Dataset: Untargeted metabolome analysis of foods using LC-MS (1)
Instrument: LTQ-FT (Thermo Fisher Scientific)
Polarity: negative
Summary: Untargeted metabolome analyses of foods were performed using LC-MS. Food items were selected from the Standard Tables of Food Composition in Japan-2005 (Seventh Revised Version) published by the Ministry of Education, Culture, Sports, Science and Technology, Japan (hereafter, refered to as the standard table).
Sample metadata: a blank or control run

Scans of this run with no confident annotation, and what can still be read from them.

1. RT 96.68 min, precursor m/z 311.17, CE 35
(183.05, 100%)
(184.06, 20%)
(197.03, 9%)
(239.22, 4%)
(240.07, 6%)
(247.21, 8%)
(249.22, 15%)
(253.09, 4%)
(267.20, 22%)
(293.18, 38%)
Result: Tentative composition C17H27O3S-. The call may need more than this one scan.

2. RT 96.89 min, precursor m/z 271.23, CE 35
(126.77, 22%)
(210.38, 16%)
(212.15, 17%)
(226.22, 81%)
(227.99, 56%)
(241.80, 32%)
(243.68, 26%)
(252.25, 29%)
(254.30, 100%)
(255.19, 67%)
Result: Tentative composition C16H31O3-. The call may need more than this one scan.

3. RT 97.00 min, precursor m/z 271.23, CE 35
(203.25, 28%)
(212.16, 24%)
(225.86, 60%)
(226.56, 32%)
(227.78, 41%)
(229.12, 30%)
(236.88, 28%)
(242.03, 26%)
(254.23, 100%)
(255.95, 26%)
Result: Tentative composition C16H31O3-. The call may need more than this one scan.

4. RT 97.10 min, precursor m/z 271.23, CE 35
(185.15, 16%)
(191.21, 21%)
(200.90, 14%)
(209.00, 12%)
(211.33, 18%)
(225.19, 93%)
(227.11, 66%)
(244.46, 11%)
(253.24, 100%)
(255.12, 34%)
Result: Tentative composition C16H31O3-. The call may need more than this one scan.

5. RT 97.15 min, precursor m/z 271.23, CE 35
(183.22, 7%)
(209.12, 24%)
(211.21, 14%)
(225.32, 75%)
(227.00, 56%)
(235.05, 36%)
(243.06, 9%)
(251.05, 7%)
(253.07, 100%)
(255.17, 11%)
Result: Tentative composition C16H31O3-. The call may need more than this one scan.

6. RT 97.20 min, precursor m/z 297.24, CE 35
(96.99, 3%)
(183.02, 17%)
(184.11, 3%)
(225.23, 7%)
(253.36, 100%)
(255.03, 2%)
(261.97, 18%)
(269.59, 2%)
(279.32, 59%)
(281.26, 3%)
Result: Tentative composition C18H33O3-. The call may need more than this one scan.

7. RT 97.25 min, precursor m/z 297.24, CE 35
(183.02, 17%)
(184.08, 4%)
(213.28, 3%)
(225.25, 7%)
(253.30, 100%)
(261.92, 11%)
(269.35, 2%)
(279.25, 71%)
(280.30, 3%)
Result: Tentative composition C18H33O3-. The call may need more than this one scan.

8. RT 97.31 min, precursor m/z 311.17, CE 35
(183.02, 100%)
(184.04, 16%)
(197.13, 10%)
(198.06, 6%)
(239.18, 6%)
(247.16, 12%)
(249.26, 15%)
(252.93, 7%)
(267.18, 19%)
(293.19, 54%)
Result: Tentative composition C17H27O3S-. The call may need more than this one scan.

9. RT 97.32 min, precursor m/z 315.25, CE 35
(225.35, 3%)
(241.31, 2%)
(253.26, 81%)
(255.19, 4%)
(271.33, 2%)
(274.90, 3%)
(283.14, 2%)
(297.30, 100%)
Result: Tentative composition C18H35O4-. The call may need more than this one scan.

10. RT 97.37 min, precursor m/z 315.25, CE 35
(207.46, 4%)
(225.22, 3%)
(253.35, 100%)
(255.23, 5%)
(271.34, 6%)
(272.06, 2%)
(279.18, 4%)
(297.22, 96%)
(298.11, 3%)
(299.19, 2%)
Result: Tentative composition C18H35O4-. The call may need more than this one scan.

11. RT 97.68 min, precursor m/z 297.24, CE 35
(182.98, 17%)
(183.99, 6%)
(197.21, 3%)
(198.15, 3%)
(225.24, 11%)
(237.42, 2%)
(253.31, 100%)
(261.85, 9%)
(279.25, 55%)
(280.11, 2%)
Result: Tentative composition C18H33O3-. The call may need more than this one scan.

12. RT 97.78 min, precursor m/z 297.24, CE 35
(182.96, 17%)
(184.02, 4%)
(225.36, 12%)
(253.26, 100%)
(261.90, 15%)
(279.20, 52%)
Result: Tentative composition C18H33O3-. The call may need more than this one scan.

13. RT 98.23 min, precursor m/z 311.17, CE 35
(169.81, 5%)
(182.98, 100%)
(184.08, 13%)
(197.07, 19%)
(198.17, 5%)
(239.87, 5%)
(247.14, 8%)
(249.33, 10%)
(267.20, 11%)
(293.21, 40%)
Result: Tentative composition C17H27O3S-. The call may need more than this one scan.

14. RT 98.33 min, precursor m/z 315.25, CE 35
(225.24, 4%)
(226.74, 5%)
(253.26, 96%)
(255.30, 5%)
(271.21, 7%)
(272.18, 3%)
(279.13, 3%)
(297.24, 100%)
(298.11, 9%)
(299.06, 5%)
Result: Tentative composition C18H35O4-. The call may need more than this one scan.

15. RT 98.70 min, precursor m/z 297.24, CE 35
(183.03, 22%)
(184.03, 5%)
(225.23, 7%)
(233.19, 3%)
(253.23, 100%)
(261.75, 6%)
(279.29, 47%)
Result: Tentative composition C18H33O3-. The call may need more than this one scan.

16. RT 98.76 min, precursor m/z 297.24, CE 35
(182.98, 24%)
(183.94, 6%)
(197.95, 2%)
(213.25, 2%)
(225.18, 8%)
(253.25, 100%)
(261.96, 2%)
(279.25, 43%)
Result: Tentative composition C18H33O3-. The call may need more than this one scan.

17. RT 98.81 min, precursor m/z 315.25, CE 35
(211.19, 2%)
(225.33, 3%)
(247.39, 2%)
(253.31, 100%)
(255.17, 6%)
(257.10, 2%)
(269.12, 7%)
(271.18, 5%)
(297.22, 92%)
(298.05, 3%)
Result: Tentative composition C18H35O4-. The call may need more than this one scan.

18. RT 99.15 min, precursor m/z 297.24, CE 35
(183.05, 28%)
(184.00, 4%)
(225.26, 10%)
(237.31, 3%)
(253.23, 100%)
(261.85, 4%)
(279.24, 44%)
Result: Tentative composition C18H33O3-. The call may need more than this one scan.

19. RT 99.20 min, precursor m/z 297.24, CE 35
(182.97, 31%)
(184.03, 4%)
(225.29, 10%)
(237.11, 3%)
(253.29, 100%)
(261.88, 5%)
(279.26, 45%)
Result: Tentative composition C18H33O3-. The call may need more than this one scan.

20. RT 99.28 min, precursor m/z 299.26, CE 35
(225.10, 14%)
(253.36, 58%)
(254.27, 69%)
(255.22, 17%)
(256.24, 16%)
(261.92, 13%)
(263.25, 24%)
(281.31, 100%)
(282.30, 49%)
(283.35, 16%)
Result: Tentative composition C18H35O3-. The call may need more than this one scan.

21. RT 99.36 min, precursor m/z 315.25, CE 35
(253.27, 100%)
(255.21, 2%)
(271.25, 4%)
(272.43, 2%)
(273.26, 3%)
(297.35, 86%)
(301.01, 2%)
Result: Tentative composition C18H35O4-. The call may need more than this one scan.

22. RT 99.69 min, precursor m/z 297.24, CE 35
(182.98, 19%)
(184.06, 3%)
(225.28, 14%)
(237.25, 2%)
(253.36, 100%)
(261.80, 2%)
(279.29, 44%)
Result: Tentative composition C18H33O3-. The call may need more than this one scan.

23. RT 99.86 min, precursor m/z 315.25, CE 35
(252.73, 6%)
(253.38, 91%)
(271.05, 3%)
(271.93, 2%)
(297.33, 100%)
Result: Tentative composition C18H35O4-. Another ion of the same compound would help confirm this.

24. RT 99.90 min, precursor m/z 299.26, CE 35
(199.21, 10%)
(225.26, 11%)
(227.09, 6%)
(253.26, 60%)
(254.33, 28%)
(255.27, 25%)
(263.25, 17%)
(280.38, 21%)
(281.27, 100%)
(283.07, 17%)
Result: Tentative composition C18H35O3-. A better scan would help confirm this.

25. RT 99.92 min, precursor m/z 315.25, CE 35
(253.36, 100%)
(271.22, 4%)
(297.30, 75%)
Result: Tentative composition C18H35O4-. Another ion of the same compound would help confirm this.

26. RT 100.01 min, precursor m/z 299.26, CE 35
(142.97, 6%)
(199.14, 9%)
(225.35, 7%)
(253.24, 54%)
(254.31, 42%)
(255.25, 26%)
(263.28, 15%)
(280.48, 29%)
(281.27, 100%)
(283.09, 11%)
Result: Tentative composition C18H35O3-. A better scan would help confirm this.

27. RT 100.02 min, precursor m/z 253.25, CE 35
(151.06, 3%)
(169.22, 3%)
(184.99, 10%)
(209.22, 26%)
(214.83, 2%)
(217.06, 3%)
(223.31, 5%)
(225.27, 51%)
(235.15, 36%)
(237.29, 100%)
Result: Tentative composition C17H33O-. Another ion of the same compound would help confirm this.

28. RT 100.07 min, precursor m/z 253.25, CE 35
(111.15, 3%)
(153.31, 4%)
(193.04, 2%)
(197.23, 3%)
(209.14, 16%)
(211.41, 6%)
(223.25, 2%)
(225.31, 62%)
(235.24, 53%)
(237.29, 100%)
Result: Tentative composition C17H33O-. Another ion of the same compound would help confirm this.

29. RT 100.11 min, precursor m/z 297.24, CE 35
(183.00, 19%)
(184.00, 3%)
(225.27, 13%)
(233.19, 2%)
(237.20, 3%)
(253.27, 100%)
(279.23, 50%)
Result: Tentative composition C18H33O3-. A better scan would help confirm this.

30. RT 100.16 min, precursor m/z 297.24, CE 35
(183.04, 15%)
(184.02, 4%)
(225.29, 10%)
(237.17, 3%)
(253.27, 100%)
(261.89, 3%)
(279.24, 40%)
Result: Tentative composition C18H33O3-. The call may need more than this one scan.

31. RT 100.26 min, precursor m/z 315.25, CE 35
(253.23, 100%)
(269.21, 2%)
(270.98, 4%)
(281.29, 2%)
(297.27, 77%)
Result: Tentative composition C18H35O4-. The call may need more than this one scan.

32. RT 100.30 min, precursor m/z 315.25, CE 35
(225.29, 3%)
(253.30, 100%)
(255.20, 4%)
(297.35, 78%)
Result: Tentative composition C18H35O4-. The call may need more than this one scan.

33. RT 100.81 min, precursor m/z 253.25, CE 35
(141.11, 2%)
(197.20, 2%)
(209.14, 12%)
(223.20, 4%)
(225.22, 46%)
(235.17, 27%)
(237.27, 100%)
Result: Tentative composition C17H33O-. Another ion of the same compound would help confirm this.

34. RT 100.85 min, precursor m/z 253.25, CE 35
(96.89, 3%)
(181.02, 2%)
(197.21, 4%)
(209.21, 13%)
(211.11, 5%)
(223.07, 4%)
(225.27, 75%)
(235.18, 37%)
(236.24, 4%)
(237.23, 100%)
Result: Tentative composition C17H33O-. Another ion of the same compound would help confirm this.
